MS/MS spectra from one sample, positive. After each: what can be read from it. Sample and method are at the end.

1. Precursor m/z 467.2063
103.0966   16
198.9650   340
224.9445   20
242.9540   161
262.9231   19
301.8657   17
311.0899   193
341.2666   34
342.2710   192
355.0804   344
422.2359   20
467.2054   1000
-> Tentative formulas, best first: C20H36O10P+ (65% of fragment height). Eluted at 5.2 min.

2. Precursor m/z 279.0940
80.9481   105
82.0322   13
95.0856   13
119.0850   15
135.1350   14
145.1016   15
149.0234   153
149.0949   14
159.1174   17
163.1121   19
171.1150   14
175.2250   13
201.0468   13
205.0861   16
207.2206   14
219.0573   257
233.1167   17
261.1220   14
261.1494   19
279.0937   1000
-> Composition C18H16OP+; not identified further. Eluted at 5.3 min.

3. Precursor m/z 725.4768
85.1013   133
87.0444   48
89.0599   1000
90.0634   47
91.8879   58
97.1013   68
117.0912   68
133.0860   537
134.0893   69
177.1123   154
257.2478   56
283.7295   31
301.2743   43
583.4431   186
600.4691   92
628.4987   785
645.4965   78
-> By mass alone: 117.0912 C6H13O2+, 97.1013 C7H13+, 89.0599 C4H9O2+, 85.1013 C6H13+. Commonly read as 89.0599 (polyethylene glycol unit), though other structures fit. Eluted at 6.0 min.

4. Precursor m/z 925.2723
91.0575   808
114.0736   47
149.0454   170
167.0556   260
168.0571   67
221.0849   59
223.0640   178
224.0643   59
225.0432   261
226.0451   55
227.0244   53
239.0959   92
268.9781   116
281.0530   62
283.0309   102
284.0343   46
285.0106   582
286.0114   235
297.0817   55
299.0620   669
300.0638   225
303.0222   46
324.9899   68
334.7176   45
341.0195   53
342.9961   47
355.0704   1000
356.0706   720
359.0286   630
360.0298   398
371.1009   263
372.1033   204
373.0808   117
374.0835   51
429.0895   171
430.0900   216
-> Likely siloxane background ion. Confidence 0.95. Eluted at 7.1 min.

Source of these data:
Acquired on: Q Exactive
Study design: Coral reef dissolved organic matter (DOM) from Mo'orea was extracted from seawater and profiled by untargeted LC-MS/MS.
Run details: method: Q Exactive LC-MS/MS, PPL extract; run type: blank
Study: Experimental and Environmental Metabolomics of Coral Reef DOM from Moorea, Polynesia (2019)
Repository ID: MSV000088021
